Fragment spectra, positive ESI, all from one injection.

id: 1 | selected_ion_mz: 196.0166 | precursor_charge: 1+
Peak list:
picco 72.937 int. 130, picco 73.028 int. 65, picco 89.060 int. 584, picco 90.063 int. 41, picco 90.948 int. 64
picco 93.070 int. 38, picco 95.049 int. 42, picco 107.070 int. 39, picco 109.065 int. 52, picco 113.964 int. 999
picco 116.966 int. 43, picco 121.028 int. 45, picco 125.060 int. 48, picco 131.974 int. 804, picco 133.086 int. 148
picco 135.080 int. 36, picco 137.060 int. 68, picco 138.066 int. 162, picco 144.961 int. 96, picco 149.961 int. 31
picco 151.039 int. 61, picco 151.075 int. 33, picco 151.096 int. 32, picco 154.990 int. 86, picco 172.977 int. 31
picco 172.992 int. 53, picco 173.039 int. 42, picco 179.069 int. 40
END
Probably not a sample metabolite as such: iron adduct ion, FeC6H10N3O+. (p = 0.52). It comes off at 41 s.

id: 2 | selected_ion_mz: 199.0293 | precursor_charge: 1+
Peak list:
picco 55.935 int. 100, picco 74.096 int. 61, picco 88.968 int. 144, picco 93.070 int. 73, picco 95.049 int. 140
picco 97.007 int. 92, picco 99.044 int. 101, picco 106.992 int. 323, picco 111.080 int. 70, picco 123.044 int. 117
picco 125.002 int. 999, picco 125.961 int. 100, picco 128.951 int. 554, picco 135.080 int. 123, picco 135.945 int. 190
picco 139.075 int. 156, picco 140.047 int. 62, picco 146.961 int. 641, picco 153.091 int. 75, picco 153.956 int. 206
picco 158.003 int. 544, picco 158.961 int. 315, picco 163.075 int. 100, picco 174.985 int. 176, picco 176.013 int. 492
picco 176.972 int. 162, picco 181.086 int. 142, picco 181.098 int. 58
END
Fragments with one fitting formula: 123.044 C7H7O2+. It comes off at 42 s.

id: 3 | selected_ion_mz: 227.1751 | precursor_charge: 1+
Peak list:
picco 69.070 int. 57 [C5H9+], picco 71.049 int. 68 [C4H7O+], picco 81.070 int. 52 [C6H9+], picco 85.065 int. 88 [C5H9O+], picco 90.976 int. 74
picco 93.070 int. 51 [C7H9+], picco 95.085 int. 62 [C7H11+], picco 96.081 int. 128 [C6H10N+], picco 99.044 int. 61 [C5H7O2+], picco 99.080 int. 43 [C6H11O+]
picco 100.112 int. 300 [C6H14N+], picco 107.085 int. 62 [C8H11+], picco 109.101 int. 98 [C8H13+], picco 114.091 int. 118 [C6H12NO+], picco 121.101 int. 49 [C9H13+]
picco 123.080 int. 86 [C8H11O+], picco 125.096 int. 52 [C8H13O+], picco 127.112 int. 44 [C8H15O+], picco 128.951 int. 57, picco 146.961 int. 72
picco 151.112 int. 91 [C10H15O+], picco 163.940 int. 159, picco 163.964 int. 44, picco 167.070 int. 83, picco 167.107 int. 47 [C10H15O2+]
picco 181.951 int. 134, picco 209.167 int. 203, picco 227.175 int. 999 [C12H23N2O2+ (precursor)]
END
Tentative composition C12H23N2O2+. (p = 0.79). It comes off at 60 s.

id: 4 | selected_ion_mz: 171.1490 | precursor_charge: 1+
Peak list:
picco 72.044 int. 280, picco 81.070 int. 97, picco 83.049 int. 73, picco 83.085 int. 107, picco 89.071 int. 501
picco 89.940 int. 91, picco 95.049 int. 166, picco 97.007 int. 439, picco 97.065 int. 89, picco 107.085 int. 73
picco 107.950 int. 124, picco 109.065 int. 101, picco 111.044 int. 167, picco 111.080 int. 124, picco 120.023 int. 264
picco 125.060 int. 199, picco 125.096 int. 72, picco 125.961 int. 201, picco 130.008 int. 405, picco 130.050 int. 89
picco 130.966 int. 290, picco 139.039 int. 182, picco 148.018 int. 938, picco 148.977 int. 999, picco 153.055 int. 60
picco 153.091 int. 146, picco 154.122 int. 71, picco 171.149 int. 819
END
The ion is C9H19N2O+. This scan alone may not settle the call. Some main peaks are unassigned, so the spectrum may be mixed. It comes off at 35 s.

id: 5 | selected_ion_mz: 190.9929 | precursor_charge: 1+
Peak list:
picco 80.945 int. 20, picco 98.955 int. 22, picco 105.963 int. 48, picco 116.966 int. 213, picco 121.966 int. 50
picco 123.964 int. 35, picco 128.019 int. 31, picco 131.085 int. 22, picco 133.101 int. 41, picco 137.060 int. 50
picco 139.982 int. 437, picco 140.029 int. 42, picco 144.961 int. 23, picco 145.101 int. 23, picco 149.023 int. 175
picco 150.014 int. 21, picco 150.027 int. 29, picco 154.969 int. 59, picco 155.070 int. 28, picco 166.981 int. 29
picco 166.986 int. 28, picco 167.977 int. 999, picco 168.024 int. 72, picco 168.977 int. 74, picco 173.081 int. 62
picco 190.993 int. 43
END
Likely inorganic or metal-containing ion. (p = 0.80). It comes off at 59 s.

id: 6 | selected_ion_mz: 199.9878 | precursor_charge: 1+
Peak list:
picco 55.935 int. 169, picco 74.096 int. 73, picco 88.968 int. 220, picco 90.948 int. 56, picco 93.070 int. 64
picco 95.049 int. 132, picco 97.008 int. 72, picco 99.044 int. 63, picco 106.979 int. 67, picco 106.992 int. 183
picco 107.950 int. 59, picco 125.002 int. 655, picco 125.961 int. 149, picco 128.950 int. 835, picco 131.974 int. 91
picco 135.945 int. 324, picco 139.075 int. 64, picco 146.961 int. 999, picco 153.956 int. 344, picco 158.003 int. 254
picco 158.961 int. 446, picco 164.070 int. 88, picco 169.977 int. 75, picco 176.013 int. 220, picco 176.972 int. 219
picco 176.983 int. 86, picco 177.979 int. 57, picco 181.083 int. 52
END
Probably not a sample metabolite as such: iron adduct ion, FeC5H8N2O3+. (p = 0.95). It comes off at 48 s.

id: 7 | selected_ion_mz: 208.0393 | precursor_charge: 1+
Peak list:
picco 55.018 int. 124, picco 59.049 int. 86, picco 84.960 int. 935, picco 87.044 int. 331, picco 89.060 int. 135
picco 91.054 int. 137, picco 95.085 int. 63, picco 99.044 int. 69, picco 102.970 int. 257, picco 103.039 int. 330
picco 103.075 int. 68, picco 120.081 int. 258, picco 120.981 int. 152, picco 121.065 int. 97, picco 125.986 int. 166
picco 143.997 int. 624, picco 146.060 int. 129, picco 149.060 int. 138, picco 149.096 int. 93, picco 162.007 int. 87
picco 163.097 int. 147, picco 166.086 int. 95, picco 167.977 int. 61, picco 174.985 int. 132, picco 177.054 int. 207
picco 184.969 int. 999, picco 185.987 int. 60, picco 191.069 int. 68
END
Fragments with one fitting formula: 103.039 C4H7O3+, 89.060 C4H9O2+, 87.044 C4H7O2+, 59.049 C3H7O+, 55.018 C3H3O+. It comes off at 34 s.

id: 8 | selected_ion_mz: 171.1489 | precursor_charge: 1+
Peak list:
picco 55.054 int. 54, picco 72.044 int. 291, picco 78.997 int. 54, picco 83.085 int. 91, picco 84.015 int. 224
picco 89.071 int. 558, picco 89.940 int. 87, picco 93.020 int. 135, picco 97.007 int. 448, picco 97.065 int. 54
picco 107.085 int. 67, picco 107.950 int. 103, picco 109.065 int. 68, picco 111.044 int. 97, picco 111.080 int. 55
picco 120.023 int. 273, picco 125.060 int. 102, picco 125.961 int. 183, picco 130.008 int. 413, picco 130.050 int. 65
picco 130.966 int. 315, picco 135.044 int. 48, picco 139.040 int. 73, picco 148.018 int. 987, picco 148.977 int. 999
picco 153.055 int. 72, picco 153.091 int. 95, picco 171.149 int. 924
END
Tentative composition C9H19N2O+. This scan alone may not settle the call. Some main peaks are unassigned, so the spectrum may be mixed. It comes off at 58 s.

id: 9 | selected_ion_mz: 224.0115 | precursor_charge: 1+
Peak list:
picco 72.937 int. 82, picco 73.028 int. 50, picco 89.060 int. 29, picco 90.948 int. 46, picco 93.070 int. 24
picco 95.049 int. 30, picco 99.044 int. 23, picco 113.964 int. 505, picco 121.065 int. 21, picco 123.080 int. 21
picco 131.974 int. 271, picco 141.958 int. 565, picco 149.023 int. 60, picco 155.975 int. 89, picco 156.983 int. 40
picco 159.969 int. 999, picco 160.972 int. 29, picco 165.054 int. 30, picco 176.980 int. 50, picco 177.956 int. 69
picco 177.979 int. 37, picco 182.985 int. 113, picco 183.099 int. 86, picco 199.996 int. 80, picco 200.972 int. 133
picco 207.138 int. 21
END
Probably not a sample metabolite as such: iron adduct ion, FeC7H10N3O2+. (p = 0.86). It comes off at 56 s.

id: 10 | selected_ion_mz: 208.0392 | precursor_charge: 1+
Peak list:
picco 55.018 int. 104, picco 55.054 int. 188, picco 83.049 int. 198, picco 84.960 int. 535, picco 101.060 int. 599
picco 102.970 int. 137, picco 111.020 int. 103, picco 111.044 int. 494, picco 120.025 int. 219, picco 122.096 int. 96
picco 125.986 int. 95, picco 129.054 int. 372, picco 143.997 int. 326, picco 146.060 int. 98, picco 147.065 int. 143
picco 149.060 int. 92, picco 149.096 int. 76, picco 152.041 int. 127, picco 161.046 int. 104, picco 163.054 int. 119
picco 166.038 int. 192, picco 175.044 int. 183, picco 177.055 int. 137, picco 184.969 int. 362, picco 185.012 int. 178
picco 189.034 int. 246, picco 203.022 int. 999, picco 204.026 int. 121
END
Fragments with one fitting formula: 147.065 C6H11O4+, 129.054 C6H9O3+, 55.054 C4H7+, 55.018 C3H3O+. It comes off at 44 s.

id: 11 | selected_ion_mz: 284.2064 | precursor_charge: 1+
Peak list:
picco 89.060 int. 683 [C4H9O2+], picco 107.070 int. 24, picco 125.096 int. 37, picco 133.086 int. 539 [C6H13O3+], picco 151.096 int. 51 [C6H15O4+]
picco 177.112 int. 98, picco 195.122 int. 37, picco 239.148 int. 999 [C10H23O6+], picco 240.152 int. 60, picco 242.099 int. 22
picco 243.032 int. 50, picco 268.079 int. 34, picco 284.207 int. 29 [C12H30NO6+ (precursor)]
END
[M+NH4]+ of C12H26O6; best candidate, uncertain: 3,6,9,12,15-Pentaoxaheptadecan-1-ol, CCOCCOCCOCCOCCOCCO. Class: Organooxygen compounds. (p = 0.55). It comes off at 51 s.
Candidates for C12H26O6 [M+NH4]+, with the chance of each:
- 3,6,9,12,15-Pentaoxaheptadecan-1-ol, CCOCCOCCOCCOCCOCCO, p=0.55
- not listed, p=0.45

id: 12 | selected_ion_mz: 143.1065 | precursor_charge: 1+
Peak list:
picco 55.054 int. 133 [C4H7+], picco 57.070 int. 78 [C4H9+], picco 67.054 int. 41 [C5H7+], picco 69.034 int. 101 [C4H5O+], picco 69.070 int. 46 [C5H9+]
picco 71.049 int. 729 [C4H7O+], picco 73.065 int. 100 [C4H9O+], picco 79.018 int. 282, picco 79.054 int. 35, picco 81.070 int. 59 [C6H9+]
picco 83.049 int. 91 [C5H7O+], picco 83.085 int. 113 [C6H11+], picco 84.044 int. 39, picco 85.065 int. 415 [C5H9O+], picco 88.023 int. 200
picco 97.007 int. 132, picco 97.028 int. 81, picco 97.065 int. 111 [C6H9O+], picco 97.101 int. 231 [C7H13+], picco 98.060 int. 104
picco 98.068 int. 76, picco 102.013 int. 56, picco 107.085 int. 422 [C8H11+], picco 120.023 int. 999, picco 125.023 int. 263
picco 125.060 int. 38, picco 125.096 int. 352 [C8H13O+], picco 143.107 int. 179 [C8H15O2+ (precursor)]
END
The ion is C8H15O2+. (p = 1.00). It comes off at 61 s.

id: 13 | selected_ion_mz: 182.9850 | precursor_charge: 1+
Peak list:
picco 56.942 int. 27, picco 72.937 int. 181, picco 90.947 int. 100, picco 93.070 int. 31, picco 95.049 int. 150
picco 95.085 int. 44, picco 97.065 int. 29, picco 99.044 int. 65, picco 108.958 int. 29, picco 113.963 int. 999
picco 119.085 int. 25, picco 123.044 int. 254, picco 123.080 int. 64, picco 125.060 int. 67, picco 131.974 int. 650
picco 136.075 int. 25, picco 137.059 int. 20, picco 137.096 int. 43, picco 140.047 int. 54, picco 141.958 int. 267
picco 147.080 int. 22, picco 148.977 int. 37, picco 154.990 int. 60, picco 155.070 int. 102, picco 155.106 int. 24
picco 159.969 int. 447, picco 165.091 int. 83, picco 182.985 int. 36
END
Probably not a sample metabolite as such: iron adduct ion, FeC5H7N2O2+. This scan alone may not settle the call. (p = 0.86). It comes off at 47 s.

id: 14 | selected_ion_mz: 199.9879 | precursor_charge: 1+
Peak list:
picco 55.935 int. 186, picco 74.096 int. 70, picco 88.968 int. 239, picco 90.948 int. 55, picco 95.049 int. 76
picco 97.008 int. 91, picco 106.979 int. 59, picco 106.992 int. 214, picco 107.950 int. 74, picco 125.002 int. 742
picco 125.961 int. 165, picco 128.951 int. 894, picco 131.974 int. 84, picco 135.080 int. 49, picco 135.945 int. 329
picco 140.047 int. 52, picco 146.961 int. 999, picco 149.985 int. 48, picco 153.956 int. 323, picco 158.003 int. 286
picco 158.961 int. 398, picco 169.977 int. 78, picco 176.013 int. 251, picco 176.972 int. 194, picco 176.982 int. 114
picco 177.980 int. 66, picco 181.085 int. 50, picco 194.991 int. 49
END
Probably not a sample metabolite as such: iron adduct ion, FeC5H8N2O3+. (p = 0.95). It comes off at 59 s.

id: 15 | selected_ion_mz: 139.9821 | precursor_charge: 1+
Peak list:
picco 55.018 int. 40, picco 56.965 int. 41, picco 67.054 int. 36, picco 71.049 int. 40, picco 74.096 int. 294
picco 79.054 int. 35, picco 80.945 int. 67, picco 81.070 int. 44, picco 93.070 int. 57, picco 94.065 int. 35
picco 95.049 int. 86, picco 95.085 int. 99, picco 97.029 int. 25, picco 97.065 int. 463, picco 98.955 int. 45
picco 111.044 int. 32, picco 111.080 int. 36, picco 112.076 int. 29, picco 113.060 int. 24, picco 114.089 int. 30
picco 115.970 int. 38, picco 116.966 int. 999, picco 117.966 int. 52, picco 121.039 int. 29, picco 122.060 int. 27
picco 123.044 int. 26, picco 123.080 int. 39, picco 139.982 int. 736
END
No annotation. It comes off at 42 s.

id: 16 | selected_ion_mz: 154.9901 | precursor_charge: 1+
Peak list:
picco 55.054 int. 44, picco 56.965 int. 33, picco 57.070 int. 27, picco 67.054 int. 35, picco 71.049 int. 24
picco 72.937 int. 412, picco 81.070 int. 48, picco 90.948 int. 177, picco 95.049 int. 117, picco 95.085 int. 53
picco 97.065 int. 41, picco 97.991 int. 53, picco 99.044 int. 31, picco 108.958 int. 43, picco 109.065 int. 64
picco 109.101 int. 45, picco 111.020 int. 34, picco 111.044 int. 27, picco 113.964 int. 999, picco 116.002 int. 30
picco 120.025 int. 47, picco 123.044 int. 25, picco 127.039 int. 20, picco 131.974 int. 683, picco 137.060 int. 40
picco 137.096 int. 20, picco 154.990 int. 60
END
Likely inorganic or metal-containing ion. (p = 0.80). It comes off at 43 s.

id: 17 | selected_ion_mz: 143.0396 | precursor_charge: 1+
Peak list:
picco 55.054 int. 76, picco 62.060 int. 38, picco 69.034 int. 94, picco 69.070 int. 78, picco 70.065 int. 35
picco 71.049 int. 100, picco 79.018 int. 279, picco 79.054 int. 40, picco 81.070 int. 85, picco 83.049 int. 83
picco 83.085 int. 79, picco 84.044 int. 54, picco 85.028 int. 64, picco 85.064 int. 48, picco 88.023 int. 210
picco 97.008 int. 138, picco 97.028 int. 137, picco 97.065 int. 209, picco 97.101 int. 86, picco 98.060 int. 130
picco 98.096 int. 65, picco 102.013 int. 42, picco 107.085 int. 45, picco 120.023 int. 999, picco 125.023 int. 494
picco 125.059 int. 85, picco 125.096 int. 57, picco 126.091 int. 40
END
Fragments with one fitting formula: 98.060 C5H8NO+, 97.065 C6H9O+, 84.044 C4H6NO+, 83.049 C5H7O+, 81.070 C6H9+, 71.049 C4H7O+, 69.070 C5H9+, 69.034 C4H5O+. It comes off at 44 s.

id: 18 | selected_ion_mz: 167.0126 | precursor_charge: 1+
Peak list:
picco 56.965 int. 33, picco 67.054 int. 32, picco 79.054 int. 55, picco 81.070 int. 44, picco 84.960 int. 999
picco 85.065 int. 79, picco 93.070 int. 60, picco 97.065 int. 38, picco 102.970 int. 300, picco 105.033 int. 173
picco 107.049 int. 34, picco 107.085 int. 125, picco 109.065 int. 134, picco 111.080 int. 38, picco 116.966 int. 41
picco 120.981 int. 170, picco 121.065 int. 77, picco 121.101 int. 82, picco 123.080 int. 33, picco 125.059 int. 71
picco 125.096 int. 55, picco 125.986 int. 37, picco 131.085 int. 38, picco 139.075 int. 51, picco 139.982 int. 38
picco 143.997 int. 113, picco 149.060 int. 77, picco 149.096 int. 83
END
Likely inorganic or metal-containing ion. This scan alone may not settle the call. (p = 0.78). It comes off at 47 s.

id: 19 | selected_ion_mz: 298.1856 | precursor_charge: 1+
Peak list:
picco 55.054 int. 60 [C4H7+], picco 57.070 int. 54 [C4H9+], picco 67.054 int. 59 [C5H7+], picco 81.070 int. 141 [C6H9+], picco 87.044 int. 597 [C4H7O2+]
picco 89.060 int. 435 [C4H9O2+], picco 93.070 int. 55 [C7H9+], picco 95.049 int. 70 [C6H7O+], picco 95.085 int. 163 [C7H11+], picco 99.044 int. 146 [C5H7O2+]
picco 103.039 int. 555 [C4H7O3+], picco 107.049 int. 60 [C7H7O+], picco 109.064 int. 54 [C7H9O+], picco 121.086 int. 280 [C5H13O3+], picco 131.070 int. 195 [C6H11O3+]
picco 133.064 int. 53 [C9H9O+], picco 133.086 int. 412 [C6H13O3+], picco 147.064 int. 61 [C6H11O4+], picco 177.089 int. 60, picco 207.122 int. 454 [C9H19O5+]
picco 211.075 int. 57, picco 228.007 int. 118, picco 235.117 int. 265 [C10H19O6+], picco 253.128 int. 999 [C10H21O7+], picco 254.130 int. 61
picco 256.263 int. 135, picco 281.135 int. 137, picco 298.184 int. 141 [C12H28NO7+ (precursor)]
END
Tentative composition C12H28NO7+. (p = 0.59). It comes off at 60 s.

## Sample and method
MS platform: Q Exactive
Run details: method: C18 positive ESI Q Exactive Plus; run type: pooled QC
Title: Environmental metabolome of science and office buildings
